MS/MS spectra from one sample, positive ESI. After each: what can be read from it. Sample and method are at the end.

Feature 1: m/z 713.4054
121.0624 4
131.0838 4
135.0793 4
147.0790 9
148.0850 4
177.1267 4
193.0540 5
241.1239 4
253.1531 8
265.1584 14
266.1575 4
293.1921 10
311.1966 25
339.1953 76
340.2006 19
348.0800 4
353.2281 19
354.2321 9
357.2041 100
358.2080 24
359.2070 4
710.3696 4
Best ion formula, uncertain: C44H57O8+. Another ion of the same compound would help confirm this. Retention 246 s.
Peak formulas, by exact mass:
  357.2041 = C22H29O4+
  339.1953 = C22H27O3+
  265.1584 = C19H21O+

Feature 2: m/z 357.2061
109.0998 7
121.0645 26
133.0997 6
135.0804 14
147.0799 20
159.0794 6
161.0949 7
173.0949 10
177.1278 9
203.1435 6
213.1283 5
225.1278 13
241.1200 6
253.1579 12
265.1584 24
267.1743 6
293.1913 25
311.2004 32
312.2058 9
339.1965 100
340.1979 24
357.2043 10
Likely formula C22H28O4 ([M+H]+, ion C22H29O4+). Retention 247 s.
Peak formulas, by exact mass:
  357.2043 = precursor
  311.2004 = C21H27O2+ loss of CH2O2
  267.1743 = C19H23O+ loss of C3H6O3
  265.1584 = C19H21O+ loss of C3H8O3
  253.1579 = C18H21O+
  225.1278 = C16H17O+
  203.1435 = C14H19O+
  177.1278 = C12H17O+
  173.0949 = C12H13O+
  161.0949 = C11H13O+
  159.0794 = C11H11O+
  147.0799 = C10H11O+
  135.0804 = C9H11O+
  121.0645 = C8H9O+
Ranked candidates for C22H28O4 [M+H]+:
  CC(C(=O)O)C1CCC2C3CCC4=CC(=O)C=CC4(C)C3C(=O)CC12C: 0.08
  CC1CC2C3CCC4=CC(=O)C=CC4(C)C3CCC2(C)C1C(=O)C(=O)O: 0.05
  CC(C(=O)O)C1CCC2C3CCC4=CC(=O)C=CC4(C)C3CC(=O)C12C (in silico): 0.05
  CC1CC2C3CCC4=CC(=O)C=CC4(C)C34OC4CC2(C)C1C(=O)CO: 0.04
  something else: 0.78

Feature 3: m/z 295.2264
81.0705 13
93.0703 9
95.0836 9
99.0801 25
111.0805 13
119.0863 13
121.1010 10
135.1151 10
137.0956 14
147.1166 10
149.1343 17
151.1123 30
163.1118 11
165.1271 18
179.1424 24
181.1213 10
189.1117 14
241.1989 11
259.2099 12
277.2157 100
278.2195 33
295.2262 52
Tentatively the lipid FA 18:3;O (C18H30O3, [M+H]+). Retention 248 s.
Peak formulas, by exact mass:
  295.2262 = precursor
  277.2157 = C18H29O2+ loss of H2O
  181.1213 = C11H17O2+
  179.1424 = C12H19O+
  165.1271 = C11H17O+
  163.1118 = C11H15O+
  151.1123 = C10H15O+
  147.1166 = C11H15+
  137.0956 = C9H13O+
  121.1010 = C9H13+
  119.0863 = C9H11+
  111.0805 = C7H11O+
  99.0801 = C6H11O+
  93.0703 = C7H9+
  81.0705 = C6H9+

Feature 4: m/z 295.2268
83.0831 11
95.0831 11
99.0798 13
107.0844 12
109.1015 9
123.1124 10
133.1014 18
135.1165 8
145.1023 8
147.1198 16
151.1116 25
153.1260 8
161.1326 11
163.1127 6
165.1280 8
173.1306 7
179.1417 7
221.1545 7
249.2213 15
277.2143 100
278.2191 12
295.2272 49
The ion is C18H31O3+. Retention 248 s.

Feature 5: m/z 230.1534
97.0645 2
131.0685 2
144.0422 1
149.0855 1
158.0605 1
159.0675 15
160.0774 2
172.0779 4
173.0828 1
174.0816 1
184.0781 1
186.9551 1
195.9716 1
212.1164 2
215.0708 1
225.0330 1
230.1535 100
Likely formula C15H19NO ([M+H]+, ion C15H20NO+). A better scan would help confirm this. Retention 249 s.
Peak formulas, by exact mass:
  230.1535 = precursor
  159.0675 = C10H9NO+•
  158.0605 = C10H8NO+ loss of C5H12
  97.0645 = C6H9O+
Ranked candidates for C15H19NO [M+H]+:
  2-hexyl-1H-quinolin-4-one, CCCCCCc1cc(=O)c2ccccc2[nH]1 (in silico): 0.11
  something else: 0.89

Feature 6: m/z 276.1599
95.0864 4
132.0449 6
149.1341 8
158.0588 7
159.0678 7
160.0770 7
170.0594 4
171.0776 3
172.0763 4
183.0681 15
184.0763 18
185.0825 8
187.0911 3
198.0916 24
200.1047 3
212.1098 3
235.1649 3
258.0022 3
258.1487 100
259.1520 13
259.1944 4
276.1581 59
Best ion formula, uncertain: C16H22NO3+. A better scan would help confirm this. Retention 250 s.
Peak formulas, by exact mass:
  276.1581 = precursor
  258.1487 = C16H20NO2+ loss of H2O
  198.0916 = C13H12NO+ loss of C3H10O2
  172.0763 = C11H10NO+
  158.0588 = C10H8NO+
  132.0449 = C8H6NO+
Ranked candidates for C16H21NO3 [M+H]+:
  N-(cyclohexylcarbonyl)phenylalanine, O=C(NC(Cc1ccccc1)C(=O)O)C1CCCCC1: 0.20
  2-[(2-cyclopentylacetyl)amino]-3-phenylpropanoic acid, O=C(CC1CCCC1)NC(Cc1ccccc1)C(=O)O: 0.03
  something else: 0.77

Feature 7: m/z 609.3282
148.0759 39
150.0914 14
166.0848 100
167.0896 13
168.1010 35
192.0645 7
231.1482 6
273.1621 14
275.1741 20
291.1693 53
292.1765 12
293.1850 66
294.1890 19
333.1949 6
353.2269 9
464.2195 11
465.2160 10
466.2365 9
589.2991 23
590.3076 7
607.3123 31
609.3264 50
Likely formula C33H44N4O7 ([M+H]+, ion C33H45N4O7+). Retention 251 s.
Peak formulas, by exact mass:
  609.3264 = precursor
  466.2365 = C31H32NO3+
  465.2160 = C30H29N2O3+
  464.2195 = C31H30NO3+
  333.1949 = C22H25N2O+
  293.1850 = C16H25N2O3+
  292.1765 = C16H24N2O3+•
  291.1693 = C16H23N2O3+
  275.1741 = C16H23N2O2+
  273.1621 = C21H21+
  231.1482 = C14H19N2O+
  192.0645 = C10H10NO3+
  168.1010 = C9H14NO2+
  166.0848 = C7H10N4O+•
  150.0914 = C9H12NO+
  148.0759 = C9H10NO+

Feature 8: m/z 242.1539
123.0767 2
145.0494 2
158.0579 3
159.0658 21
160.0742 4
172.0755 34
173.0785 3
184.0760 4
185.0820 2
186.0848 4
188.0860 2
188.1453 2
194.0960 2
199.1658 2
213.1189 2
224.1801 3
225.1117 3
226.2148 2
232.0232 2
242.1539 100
The ion is C16H20NO+. A better scan would help confirm this. Retention 251 s.
Peak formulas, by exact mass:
  242.1539 = precursor
  194.0960 = C14H12N+ loss of C2H8O
  184.0760 = C12H10NO+ loss of C4H10
  172.0755 = C11H10NO+ loss of C5H10

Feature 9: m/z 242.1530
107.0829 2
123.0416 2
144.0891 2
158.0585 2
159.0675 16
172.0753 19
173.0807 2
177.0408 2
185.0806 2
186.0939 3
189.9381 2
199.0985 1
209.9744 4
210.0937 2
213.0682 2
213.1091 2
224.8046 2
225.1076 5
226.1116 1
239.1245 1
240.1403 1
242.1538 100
Best ion formula, uncertain: C16H20NO+. Retention 252 s.
Peak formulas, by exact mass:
  242.1538 = precursor
  172.0753 = C11H10NO+ loss of C5H10
  159.0675 = C10H9NO+•

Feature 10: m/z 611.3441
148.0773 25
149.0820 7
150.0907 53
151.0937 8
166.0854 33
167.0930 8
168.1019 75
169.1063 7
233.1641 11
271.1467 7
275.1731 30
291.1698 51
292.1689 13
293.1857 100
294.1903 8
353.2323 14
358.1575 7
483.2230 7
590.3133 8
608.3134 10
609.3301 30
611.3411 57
Likely formula C33H46N4O7 ([M+H]+, ion C33H47N4O7+). Retention 252 s.
Peak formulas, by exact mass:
  611.3411 = precursor
  483.2230 = C25H31N4O6+
  293.1857 = C16H25N2O3+
  292.1689 = C20H22NO+
  291.1698 = C16H23N2O3+
  271.1467 = C21H19+
  233.1641 = C14H21N2O+
  168.1019 = C9H14NO2+
  167.0930 = C7H11N4O+
  166.0854 = C9H12NO2+
  150.0907 = C9H12NO+

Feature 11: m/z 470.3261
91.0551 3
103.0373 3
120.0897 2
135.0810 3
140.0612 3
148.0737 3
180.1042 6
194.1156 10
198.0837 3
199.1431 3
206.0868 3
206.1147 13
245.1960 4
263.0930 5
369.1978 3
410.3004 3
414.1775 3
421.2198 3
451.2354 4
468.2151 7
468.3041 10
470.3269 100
Best ion formula, uncertain: C29H44NO4+. A better scan would help confirm this. Retention 252 s.

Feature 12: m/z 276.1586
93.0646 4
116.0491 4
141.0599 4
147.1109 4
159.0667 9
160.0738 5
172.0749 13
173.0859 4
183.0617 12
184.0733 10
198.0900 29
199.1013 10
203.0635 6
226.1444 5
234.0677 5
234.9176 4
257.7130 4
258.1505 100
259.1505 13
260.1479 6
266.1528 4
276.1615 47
Best ion formula, uncertain: C16H22NO3+. Retention 252 s.

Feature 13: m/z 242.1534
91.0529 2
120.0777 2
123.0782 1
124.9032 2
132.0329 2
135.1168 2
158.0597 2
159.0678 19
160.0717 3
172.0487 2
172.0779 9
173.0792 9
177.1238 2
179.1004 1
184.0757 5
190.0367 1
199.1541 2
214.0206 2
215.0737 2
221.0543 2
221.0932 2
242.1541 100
The ion is C16H20NO+. Retention 253 s.

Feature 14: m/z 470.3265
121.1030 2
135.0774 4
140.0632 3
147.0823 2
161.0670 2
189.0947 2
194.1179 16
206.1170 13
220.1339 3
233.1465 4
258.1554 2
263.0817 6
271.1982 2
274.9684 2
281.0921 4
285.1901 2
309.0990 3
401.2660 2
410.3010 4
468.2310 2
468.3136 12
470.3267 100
Best ion formula, uncertain: C29H44NO4+. Retention 253 s.

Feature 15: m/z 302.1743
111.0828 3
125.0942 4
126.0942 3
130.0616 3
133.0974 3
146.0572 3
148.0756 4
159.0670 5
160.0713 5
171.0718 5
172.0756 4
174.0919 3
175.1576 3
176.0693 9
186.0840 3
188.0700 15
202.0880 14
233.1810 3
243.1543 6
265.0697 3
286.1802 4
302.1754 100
Best ion formula, uncertain: C18H24NO3+. Retention 253 s.

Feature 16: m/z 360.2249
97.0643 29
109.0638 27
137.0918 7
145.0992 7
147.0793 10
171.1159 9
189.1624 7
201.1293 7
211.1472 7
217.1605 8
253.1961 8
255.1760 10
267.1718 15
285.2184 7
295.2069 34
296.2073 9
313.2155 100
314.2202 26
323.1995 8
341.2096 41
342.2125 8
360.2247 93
Low-mass fragments fit 97.0643 C6H9O+. Retention 253 s.

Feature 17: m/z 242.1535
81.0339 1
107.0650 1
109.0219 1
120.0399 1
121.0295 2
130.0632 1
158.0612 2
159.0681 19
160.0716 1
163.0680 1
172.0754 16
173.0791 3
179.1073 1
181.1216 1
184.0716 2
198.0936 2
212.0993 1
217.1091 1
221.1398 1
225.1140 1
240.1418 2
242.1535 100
The ion is C16H20NO+. A better scan would help confirm this. Retention 253 s.
Peak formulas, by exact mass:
  242.1535 = precursor
  172.0754 = C11H10NO+ loss of C5H10
  159.0681 = C10H9NO+•
  81.0339 = C5H5O+

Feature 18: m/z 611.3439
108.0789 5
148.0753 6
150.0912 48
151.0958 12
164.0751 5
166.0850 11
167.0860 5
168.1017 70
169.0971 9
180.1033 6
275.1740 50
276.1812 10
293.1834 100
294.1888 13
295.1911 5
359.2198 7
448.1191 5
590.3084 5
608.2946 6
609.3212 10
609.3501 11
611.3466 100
Low-mass fragments fit 169.0971 C8H13N2O2+, 150.0912 C9H12NO+. Retention 254 s.

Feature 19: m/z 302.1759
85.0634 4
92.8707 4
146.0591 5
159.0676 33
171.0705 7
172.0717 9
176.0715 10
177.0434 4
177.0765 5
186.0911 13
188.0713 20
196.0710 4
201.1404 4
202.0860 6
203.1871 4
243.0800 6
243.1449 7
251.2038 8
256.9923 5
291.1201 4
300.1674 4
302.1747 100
Best ion formula, uncertain: C18H24NO3+. A better scan would help confirm this. Retention 254 s.

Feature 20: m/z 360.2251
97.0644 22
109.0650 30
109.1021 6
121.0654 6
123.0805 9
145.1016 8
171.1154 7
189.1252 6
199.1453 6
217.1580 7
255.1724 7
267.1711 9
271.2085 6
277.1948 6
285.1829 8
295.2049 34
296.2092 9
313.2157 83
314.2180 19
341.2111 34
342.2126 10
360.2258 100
Low-mass fragments fit 123.0805 C8H11O+, 109.0650 C7H9O+, 97.0644 C6H9O+. Retention 254 s.

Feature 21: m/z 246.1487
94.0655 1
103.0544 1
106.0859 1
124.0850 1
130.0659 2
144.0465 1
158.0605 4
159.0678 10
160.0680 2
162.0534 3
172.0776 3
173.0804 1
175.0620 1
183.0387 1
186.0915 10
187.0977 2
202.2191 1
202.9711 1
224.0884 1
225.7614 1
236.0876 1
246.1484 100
The ion is C15H20NO2+. A better scan would help confirm this. Retention 255 s.
Peak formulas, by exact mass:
  246.1484 = precursor
  186.0915 = C12H12NO+ loss of C3H8O
  159.0678 = C10H9NO+•
  158.0605 = C10H8NO+ loss of C5H12O
  106.0859 = C4H12NO2+
  103.0544 = C8H7+
  94.0655 = C6H8N+
Ranked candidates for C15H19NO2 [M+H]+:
  2-(4-ethoxybutyl)-1H-quinolin-4-one, CCOCCCCc1cc(=O)c2ccccc2[nH]1: 0.11
  something else: 0.89

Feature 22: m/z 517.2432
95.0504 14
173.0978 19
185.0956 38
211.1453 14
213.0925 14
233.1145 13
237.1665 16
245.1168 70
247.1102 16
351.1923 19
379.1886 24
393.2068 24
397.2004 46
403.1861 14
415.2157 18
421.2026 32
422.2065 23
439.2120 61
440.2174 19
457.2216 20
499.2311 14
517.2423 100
Best ion formula, uncertain: C28H37O9+. Retention 255 s.

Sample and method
Organism or sample type: Homo sapiens
MS platform: maXis
Study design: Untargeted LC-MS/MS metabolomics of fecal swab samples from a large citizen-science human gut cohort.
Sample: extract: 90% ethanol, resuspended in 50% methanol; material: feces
Project: AmericanGut3K dataset
Repository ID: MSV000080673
